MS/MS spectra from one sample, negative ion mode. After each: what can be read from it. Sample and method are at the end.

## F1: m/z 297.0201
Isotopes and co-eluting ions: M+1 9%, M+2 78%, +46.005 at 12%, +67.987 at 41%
89.023 100 C3H5O3-
229.034 38
192.991 23
229.156 23
161.045 21
144.990 21
195.008 19 C4H4F5O3-
77.944 19
174.999 19 C7H2F3O2-
96.968 18
Annotation: Tentative composition C8H7F6O5-. This ion alone may not settle the call. (p = 0.58). Eluted at 313 s. CE 40.

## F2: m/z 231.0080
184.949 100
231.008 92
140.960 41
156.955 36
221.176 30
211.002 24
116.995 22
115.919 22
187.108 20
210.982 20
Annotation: Likely inorganic or metal-containing ion. This scan alone may not settle the call. (p = 0.78) The spectrum may be mixed. Eluted at 313 s. CE 40.

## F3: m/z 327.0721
133.065 100 C9H9O-
87.008 46 C3H3O3-
177.055 37 C10H9O3-
152.071 17
190.927 16
224.788 16
219.856 14
146.937 13
224.810 13
220.080 12
Annotation: Likely formula C14H16O9 ([M-H]-, ion C14H15O9-). (p = 0.72) The spectrum may be mixed. Eluted at 313 s. CE 40.
Chance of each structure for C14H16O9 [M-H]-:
  43% Sephchc, C=C(OC1C=CC(C(=O)CCC(=O)O)C(C(=O)O)C1O)C(=O)O
  18% C=C(OC1CC=C(C(=O)CCC(=O)O)C(C(=O)O)C1O)C(=O)O
  39% other

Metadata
Species: Edwardsiella tarda
Acquired on: Agilent 6470A
This injection: time: 5 h; material: Bacterial cells; treatment: control (no arginine); medium: M9 minimal medium; strain: ATCC 15947; chromatography: Normal phase; Agilent ZORBAX Eclipse Plus C18 (100 x 2.1 mm, 3.5 µm)
Project: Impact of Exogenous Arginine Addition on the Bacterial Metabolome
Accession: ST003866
